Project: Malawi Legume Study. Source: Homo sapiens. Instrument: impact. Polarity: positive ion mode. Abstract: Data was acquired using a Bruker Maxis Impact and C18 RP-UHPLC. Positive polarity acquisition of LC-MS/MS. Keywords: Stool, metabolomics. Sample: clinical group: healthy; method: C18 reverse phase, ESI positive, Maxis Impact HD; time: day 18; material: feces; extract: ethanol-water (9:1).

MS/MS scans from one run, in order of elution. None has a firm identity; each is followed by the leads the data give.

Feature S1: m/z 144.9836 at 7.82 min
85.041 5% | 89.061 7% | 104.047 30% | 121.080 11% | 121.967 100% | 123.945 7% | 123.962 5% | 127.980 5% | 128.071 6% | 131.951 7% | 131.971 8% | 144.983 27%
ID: Tentative composition C5H2N2NaS+. A better scan would help confirm this. Some main peaks are unassigned, so the spectrum may be mixed.

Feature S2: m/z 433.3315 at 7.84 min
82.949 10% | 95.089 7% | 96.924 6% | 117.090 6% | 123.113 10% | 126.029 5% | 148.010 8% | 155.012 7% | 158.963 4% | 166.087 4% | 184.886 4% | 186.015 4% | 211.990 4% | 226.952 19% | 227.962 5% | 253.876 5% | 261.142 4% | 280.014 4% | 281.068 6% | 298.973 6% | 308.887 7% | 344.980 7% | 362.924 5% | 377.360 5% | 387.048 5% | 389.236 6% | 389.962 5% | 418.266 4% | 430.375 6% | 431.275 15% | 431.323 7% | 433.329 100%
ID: Tentative composition C27H45O4+. A better scan would help confirm this.

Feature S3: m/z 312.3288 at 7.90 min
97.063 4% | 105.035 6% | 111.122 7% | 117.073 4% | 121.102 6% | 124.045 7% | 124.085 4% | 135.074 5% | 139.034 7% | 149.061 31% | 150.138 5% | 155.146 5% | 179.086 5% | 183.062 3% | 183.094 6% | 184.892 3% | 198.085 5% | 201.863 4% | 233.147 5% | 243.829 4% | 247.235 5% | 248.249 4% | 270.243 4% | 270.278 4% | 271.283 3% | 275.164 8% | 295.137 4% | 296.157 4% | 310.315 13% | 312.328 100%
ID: Tentative composition C20H42NO+. A better scan would help confirm this.

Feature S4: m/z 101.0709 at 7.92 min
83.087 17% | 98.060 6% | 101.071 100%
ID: Tentative composition C4H9N2O+.

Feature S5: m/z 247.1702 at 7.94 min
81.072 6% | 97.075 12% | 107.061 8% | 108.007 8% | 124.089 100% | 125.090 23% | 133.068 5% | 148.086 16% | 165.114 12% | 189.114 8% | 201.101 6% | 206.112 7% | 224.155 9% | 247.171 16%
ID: Tentative composition C16H23O2+. A better scan would help confirm this. Confidence 0.88.

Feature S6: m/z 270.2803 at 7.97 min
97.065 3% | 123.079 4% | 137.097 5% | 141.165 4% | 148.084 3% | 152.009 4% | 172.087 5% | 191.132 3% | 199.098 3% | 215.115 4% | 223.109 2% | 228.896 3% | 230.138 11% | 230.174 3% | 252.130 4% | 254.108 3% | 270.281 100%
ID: Tentative composition C17H36NO+. A better scan would help confirm this.

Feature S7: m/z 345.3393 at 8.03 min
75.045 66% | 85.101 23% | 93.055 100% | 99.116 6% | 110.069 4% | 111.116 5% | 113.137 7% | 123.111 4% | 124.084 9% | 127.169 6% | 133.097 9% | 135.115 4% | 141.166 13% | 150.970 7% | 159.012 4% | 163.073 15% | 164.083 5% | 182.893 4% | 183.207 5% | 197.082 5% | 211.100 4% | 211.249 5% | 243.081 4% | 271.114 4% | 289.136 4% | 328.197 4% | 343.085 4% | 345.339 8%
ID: A weak lead: MG O-18:0, C21H44O3, [M+H]+. A better scan would help confirm this. Confidence 0.52.

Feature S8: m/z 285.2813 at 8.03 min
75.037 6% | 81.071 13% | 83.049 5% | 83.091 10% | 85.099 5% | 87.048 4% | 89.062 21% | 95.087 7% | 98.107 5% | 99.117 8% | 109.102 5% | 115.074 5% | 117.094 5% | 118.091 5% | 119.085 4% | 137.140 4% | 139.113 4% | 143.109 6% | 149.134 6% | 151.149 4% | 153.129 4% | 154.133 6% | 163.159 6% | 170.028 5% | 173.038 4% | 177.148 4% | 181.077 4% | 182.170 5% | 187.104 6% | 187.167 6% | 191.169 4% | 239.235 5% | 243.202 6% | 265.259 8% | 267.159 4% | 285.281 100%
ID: No formula scored well. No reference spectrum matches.

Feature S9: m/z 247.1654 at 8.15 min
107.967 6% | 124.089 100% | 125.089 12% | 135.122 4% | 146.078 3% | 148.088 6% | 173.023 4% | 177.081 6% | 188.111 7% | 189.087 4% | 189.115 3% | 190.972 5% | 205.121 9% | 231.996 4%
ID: The ion is C12H19N6+. A better scan would help confirm this. Some main peaks are unassigned, so the spectrum may be mixed.

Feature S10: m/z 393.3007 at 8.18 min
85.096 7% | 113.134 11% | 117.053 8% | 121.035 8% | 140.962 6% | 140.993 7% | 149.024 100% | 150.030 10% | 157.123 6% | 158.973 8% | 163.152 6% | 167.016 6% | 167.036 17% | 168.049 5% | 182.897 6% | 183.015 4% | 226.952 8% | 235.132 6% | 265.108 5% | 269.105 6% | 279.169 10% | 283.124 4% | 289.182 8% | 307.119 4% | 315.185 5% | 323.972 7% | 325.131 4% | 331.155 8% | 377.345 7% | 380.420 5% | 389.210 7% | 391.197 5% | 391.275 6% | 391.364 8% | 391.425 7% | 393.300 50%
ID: Assigned ions: 235.132 C14H19O3+, 157.123 C9H17O2+, 149.024 C8H5O3+. Tentative composition C24H41O4+. Confidence 0.70.

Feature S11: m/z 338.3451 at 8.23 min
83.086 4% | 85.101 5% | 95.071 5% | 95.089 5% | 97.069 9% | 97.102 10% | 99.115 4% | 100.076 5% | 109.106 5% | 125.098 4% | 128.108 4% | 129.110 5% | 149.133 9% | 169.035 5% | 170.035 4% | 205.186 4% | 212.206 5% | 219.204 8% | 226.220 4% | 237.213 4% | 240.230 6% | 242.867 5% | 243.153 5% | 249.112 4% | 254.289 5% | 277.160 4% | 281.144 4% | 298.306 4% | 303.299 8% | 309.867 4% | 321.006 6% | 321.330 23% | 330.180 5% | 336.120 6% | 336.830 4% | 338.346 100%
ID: By mass alone: 97.102 C7H13+, 85.101 C6H13+, 83.086 C6H11+. No formula scored well. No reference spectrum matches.

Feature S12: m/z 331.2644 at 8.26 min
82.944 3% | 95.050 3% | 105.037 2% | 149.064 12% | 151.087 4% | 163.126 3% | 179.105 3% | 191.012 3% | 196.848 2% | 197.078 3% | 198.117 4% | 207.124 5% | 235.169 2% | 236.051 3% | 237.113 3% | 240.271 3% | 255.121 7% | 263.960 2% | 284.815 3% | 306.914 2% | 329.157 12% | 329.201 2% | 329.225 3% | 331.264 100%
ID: Tentative composition C22H35O2+. A better scan would help confirm this.

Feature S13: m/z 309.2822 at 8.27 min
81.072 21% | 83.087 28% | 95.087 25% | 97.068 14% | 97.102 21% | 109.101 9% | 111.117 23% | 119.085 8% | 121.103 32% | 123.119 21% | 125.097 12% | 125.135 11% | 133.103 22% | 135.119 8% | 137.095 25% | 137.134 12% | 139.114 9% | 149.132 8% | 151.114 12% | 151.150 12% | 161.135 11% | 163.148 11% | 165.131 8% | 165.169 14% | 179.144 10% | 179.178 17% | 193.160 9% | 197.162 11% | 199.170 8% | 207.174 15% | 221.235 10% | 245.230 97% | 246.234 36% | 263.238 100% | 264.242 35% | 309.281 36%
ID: By mass alone: 109.101 C8H13+, 97.102 C7H13+. No formula scored well. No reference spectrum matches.

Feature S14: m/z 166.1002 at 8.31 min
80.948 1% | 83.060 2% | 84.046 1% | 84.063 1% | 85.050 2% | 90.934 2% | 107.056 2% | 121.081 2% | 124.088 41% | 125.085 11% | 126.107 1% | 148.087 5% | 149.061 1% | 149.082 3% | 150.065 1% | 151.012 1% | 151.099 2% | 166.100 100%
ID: Neutral losses: C2H2O to 124.088. No formula scored well. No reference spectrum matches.

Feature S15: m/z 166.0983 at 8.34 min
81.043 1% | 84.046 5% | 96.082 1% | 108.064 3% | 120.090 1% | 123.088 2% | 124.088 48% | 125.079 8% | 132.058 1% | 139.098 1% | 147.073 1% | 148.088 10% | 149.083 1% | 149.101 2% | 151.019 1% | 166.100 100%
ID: Neutral losses: H2O to 148.088, C2H2O to 124.088. Candidate ion formulas, none certain: C8H12N3O+ (24% of fragment height). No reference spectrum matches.

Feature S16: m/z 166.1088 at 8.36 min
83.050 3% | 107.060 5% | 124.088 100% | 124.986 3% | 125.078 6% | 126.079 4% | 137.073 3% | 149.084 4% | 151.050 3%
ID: No formula scored well. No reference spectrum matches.
